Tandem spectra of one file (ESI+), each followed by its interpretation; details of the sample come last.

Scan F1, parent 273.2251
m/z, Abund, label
77.0058, 7, C2H5OS+
81.0701, 9, C6H9+
83.0857, 21, C6H11+
85.1013, 8, C6H13+
87.0265, 3, C4H7S+
91.0213, 4, C3H7OS+
93.0700, 3, C7H9+
95.0856, 9, C7H11+
97.0649, 3, C6H9O+
97.1013, 20, C7H13+
101.0421, 3, C5H9S+
105.0370, 5, C4H9OS+
107.0856, 6, C8H11+
109.1012, 5, C8H13+
111.1169, 6, C8H15+
115.0577, 3, C6H11S+
119.0526, 4, C5H11OS+
121.1012, 4, C9H13+
123.1169, 2, C9H15+
129.0733, 3, C7H13S+
133.0682, 4, C6H13OS+
147.0838, 5, C7H15OS+
161.0995, 3, C8H17OS+
163.1483, 14, 
173.1326, 7, 
181.1587, 8, C12H21O+
259.1906, 14, 
273.2250, 100, C16H33OS+ precursor
Assignment: C16H33OS+; most likely C16H32OS as [M+H]+. No structure assigned. A better scan would help confirm this. Confidence 0.80. Observed at 10.7 min.

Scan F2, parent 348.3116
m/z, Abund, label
81.0701, 39, C6H9+
83.0855, 8, C6H11+
93.0698, 6, C7H9+
95.0488, 7, C6H7O+
95.0856, 20, C7H11+
97.1013, 14, C7H13+
101.0957, 11, C6H13O+
105.0698, 7, C8H9+
107.0851, 8, C8H11+
109.1009, 10, C8H13+
115.1118, 52, C7H15O+
117.0905, 9, C6H13O2+
121.1005, 9, C9H13+
123.1167, 17, C9H15+
135.1162, 6, C10H15+
149.0960, 14, C10H13O+
151.1115, 16, C10H15O+
159.1375, 8, C9H19O2+
173.1536, 26, C10H21O2+
199.1691, 100, 
210.1847, 22, 
213.1841, 6, 
217.1789, 9, 
219.1749, 26, 
298.2592, 10, 
330.2203, 5, 
331.2607, 15, 
331.2889, 7, 
Assignment: C19H42NO4+; most likely C19H38O4 as [M+NH4]+. No structure assigned. Confidence 0.85. Observed at 11.1 min.

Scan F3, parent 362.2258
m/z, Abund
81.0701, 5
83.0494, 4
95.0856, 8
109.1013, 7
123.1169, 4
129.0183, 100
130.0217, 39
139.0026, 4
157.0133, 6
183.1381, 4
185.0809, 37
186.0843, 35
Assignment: [M+H]+ of C18H32O7; a weak lead is Tributyl citrate, CCCCOC(=O)CC(O)(CC(=O)OCCCC)C(=O)OCCCC or something close to it. The selected precursor is its M+1 isotope peak. Confidence 0.55. Observed at 10.6 min.

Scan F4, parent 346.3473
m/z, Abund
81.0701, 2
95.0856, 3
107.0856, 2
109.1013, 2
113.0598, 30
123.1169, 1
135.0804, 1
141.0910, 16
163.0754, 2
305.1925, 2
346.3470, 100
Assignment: By mass alone: 141.0910 C8H13O2+, 113.0598 C6H9O2+, 109.1013 C8H13+, 107.0856 C8H11+, 95.0856 C7H11+, 81.0701 C6H9+. Observed at 10.2 min.

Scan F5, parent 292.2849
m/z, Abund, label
85.1014, 18, C6H13+
89.0598, 69, 
107.0704, 100, C4H11O3+
275.2584, 21, C16H35O3+
Assignment: [M+NH4]+ of C16H34O3; a weak lead is 2-(2-dodecoxyethoxy)ethanol, CCCCCCCCCCCCOCCOCCO or something close to it. Class: Organooxygen compounds. Confidence 0.54. Observed at 11.0 min.
Candidates for C16H34O3 [M+NH4]+, with the chance of each: 2-(2-dodecoxyethoxy)ethanol, CCCCCCCCCCCCOCCOCCO 0.54; 2-[2-(10-methylundecoxy)ethoxy]ethanol, CC(C)CCCCCCCCCOCCOCCO 0.04; 2-[2-(9-methylundecoxy)ethoxy]ethanol, CCC(C)CCCCCCCCOCCOCCO 0.03; none of these 0.39

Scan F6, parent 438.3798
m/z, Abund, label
81.0700, 5, C6H9+
83.0858, 7, C6H11+
85.1014, 34, C6H13+
89.0599, 100, 
95.0857, 6, C7H11+
97.1014, 9, C7H13+
101.0963, 9, C6H13O+
103.0756, 4, C5H11O2+
109.1013, 5, C8H13+
111.1169, 6, C8H15+
113.1325, 13, C8H17+
115.1118, 11, C7H15O+
117.0911, 58, C6H13O2+
131.1065, 4, C7H15O2+
133.0860, 66, 
151.0966, 6, C6H15O4+
171.1745, 32, C11H23O+
175.1334, 8, C9H19O3+
177.1124, 12, 
191.1641, 13, C10H23O3+
195.1228, 4, C8H19O5+
210.1855, 12, C13H24NO+
211.1887, 12, 
229.2165, 47, C14H29O2+
239.1491, 45, C10H23O6+
287.2578, 6, 
421.3523, 35, C23H49O6+
Assignment: [M+NH4]+ of C23H48O6; a weak lead is 2-[2-[2-[2-(2-tridecoxyethoxy)ethoxy]ethoxy]ethoxy]ethanol, CCCCCCCCCCCCCOCCOCCOCCOCCOCCO or something close to it. Class: Organooxygen compounds. Confidence 0.52. Observed at 11.0 min.
Candidates for C23H48O6 [M+NH4]+, with the chance of each: 2-[2-[2-[2-(2-tridecoxyethoxy)ethoxy]ethoxy]ethoxy]ethanol, CCCCCCCCCCCCCOCCOCCOCCOCCOCCO 0.29; none of these 0.71

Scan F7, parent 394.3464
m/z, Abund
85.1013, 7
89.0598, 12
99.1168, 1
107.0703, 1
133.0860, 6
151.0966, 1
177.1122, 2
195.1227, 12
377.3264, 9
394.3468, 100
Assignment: By mass alone: 151.0966 C6H15O4+, 133.0860 C6H13O3+, 107.0703 C4H11O3+, 99.1168 C7H15+, 89.0598 C4H9O2+, 85.1013 C6H13+. Possible markers: 133.0860 (polyethylene glycol unit), 89.0598 (polyethylene glycol unit). Observed at 10.8 min.

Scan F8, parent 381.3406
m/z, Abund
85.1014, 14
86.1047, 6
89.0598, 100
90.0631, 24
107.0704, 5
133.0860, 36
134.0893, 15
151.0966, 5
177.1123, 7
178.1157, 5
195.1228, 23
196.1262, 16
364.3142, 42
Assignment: [M+NH4]+ of C20H42O5; a weak lead is 3,6,9,12-Tetraoxatetracosan-1-ol, CCCCCCCCCCCCOCCOCCOCCOCCO or something close to it. The selected precursor is its M+1 isotope peak. Confidence 0.61. Observed at 10.9 min.

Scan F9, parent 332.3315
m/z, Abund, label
91.0543, 7, C7H7+
119.0856, 100, C9H11+
212.2374, 20, C14H30N+
332.3309, 82, C23H42N+ precursor
Assignment: Likely dodecyl-[(4-ethylphenyl)methyl]-dimethylazanium, CCCCCCCCCCCC[N+](C)(C)Cc1ccc(CC)cc1 or a close isomer (C23H42N, [M]+). Confidence 0.72. Observed at 10.3 min.
Candidates for C23H42N [M]+, with the chance of each: dodecyl-[(4-ethylphenyl)methyl]-dimethylazanium, CCCCCCCCCCCC[N+](C)(C)Cc1ccc(CC)cc1 0.72; none of these 0.28

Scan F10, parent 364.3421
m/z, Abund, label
81.0701, 10, C6H9+
83.0857, 7, C6H11+
85.1013, 19, C6H13+
87.0443, 5, C4H7O2+
89.0598, 100, 
90.0631, 19, 
95.0855, 9, C7H11+
97.1013, 8, C7H13+
103.0391, 4, C4H7O3+
107.0705, 9, C4H11O3+
109.1016, 9, C8H13+
123.1168, 4, C9H15+
133.0860, 31, 
134.0895, 10, 
135.1169, 4, C10H15+
151.0966, 21, C6H15O4+
151.1115, 6, C10H15O+
185.1537, 74, C11H21O2+
195.1227, 10, 
196.1259, 8, 
252.0502, 5, 
315.1951, 4, 
319.2845, 4, C18H39O4+
323.2410, 64, 
346.2524, 4, 
Assignment: Tentative composition C20H46NO4+. Confidence 0.53. Observed at 11.0 min.
Candidates for C20H42O4 [M+NH4]+, with the chance of each: 2-[2-(2-tetradecoxyethoxy)ethoxy]ethanol, CCCCCCCCCCCCCCOCCOCCOCCO 0.27; none of these 0.73

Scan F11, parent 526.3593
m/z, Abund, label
83.0858, 16, C6H11+
89.0599, 27, C4H9O2+
99.0442, 20, C5H7O2+
101.0963, 71, C6H13O+
117.0911, 11, C6H13O2+
145.1225, 10, C8H17O2+
159.0654, 6, C7H11O4+
189.1487, 100, C10H21O3+
247.1179, 14, C11H19O6+
291.1442, 7, 
347.2068, 33, 
Assignment: [M+NH4]+ of C25H48O10; a weak lead is bis[2-[2-(2-butoxyethoxy)ethoxy]ethyl] pentanedioate, CCCCOCCOCCOCCOC(=O)CCCC(=O)OCCOCCOCCOCCCC or something close to it. Confidence 0.50. Observed at 10.1 min.
Candidates for C25H48O10 [M+NH4]+, with the chance of each: bis[2-[2-(2-butoxyethoxy)ethoxy]ethyl] pentanedioate, CCCCOCCOCCOCCOC(=O)CCCC(=O)OCCOCCOCCOCCCC 0.18; none of these 0.82

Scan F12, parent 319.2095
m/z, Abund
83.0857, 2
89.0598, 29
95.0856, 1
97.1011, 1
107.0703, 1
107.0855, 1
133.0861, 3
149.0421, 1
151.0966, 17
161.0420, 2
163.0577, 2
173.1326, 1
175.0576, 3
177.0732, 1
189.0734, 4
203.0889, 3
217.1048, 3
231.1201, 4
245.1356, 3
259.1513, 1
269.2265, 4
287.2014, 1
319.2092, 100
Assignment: By mass alone: 151.0966 C6H15O4+, 89.0598 C4H9O2+, 83.0857 C6H11+. Possible markers: 89.0598 (polyethylene glycol unit). Observed at 10.8 min.

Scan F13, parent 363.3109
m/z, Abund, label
81.0700, 5, C6H9+
83.0857, 5, C6H11+
85.1013, 10, C6H13+
89.0598, 100, 
95.0857, 7, C7H11+
97.1011, 7, C7H13+
103.0757, 7, C5H11O2+
107.0704, 9, C4H11O3+
107.0859, 6, C8H11+
109.1011, 7, C8H13+
113.1324, 4, C8H17+
117.0911, 23, C6H13O2+
121.1012, 4, C9H13+
133.0860, 47, 
151.0964, 13, C6H15O4+
171.1747, 9, C11H23O+
177.1125, 8, 
195.1227, 54, C8H19O5+
229.2165, 10, C14H29O2+
322.2287, 20, 
Assignment: [M+H]+ of C20H42O5; a weak lead is 3,6,9,12-Tetraoxatetracosan-1-ol, CCCCCCCCCCCCOCCOCCOCCOCCO or something close to it. Class: Organooxygen compounds. Confidence 0.57. Observed at 10.9 min.
Candidates for C20H42O5 [M+H]+, with the chance of each: 3,6,9,12-Tetraoxatetracosan-1-ol, CCCCCCCCCCCCOCCOCCOCCOCCO 0.30; 2-[2-[2-[2-(3-methylundecoxy)ethoxy]ethoxy]ethoxy]ethanol, CCCCCCCCC(C)CCOCCOCCOCCOCCO 0.03; none of these 0.67

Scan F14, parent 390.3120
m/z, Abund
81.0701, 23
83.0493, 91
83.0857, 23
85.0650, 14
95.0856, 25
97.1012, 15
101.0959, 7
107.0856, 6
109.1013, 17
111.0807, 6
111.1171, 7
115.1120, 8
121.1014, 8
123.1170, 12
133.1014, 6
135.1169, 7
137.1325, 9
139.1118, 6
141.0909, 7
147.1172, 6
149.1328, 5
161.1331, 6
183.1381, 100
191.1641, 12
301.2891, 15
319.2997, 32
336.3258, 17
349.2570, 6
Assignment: By mass alone: 161.1331 C12H17+, 147.1172 C11H15+, 141.0909 C8H13O2+, 139.1118 C9H15O+, 137.1325 C10H17+, 135.1169 C10H15+, 133.1014 C10H13+, 123.1170 C9H15+, 121.1014 C9H13+, 115.1120 C7H15O+, 111.1171 C8H15+, 111.0807 C7H11O+, 109.1013 C8H13+, 107.0856 C8H11+, 101.0959 C6H13O+, 97.1012 C7H13+, 95.0856 C7H11+, 85.0650 C5H9O+, 83.0857 C6H11+, 83.0493 C5H7O+, 81.0701 C6H9+. Observed at 11.1 min.

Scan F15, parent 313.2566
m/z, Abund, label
77.0057, 4, C2H5OS+
81.0702, 9, C6H9+
83.0858, 11, C6H11+
85.1013, 2, C6H13+
91.0212, 4, C3H7OS+
95.0857, 13, C7H11+
97.1013, 9, C7H13+
101.0419, 1, C5H9S+
105.0366, 2, C4H9OS+
107.0854, 2, C8H11+
109.1013, 13, C8H13+
111.1170, 8, C8H15+
119.0525, 2, C5H11OS+
123.1170, 9, C9H15+
125.1324, 4, C9H17+
133.0685, 2, C6H13OS+
137.1326, 7, C10H17+
139.1482, 1, C10H19+
147.0835, 3, C7H15OS+
151.1483, 3, C11H19+
161.0992, 2, C8H17OS+
165.1630, 2, C12H21+
175.1149, 3, C9H19OS+
193.1941, 2, 
220.1122, 2, 
263.2726, 1, C19H35+
298.1589, 3, 
313.2559, 100, C19H37OS+ precursor
Assignment: Tentative composition C19H37OS+. Confidence 0.85. Observed at 11.2 min.

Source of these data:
Source given for the study: environmental samples
Acquired on: Q Exactive
Study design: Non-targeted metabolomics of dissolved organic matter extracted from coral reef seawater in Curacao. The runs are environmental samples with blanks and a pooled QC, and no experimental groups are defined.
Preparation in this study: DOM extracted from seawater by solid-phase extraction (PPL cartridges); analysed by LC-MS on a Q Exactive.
Sample metadata: method: Q Exactive LC-MS; material: coral reef seawater dissolved organic matter; extract: solid-phase extraction (PPL); setting: coral reef
Study: DOM - Curacao Coral Reef
Keywords: DOM, Coral Reef, Curacao, non-targted Metabolomics
MassIVE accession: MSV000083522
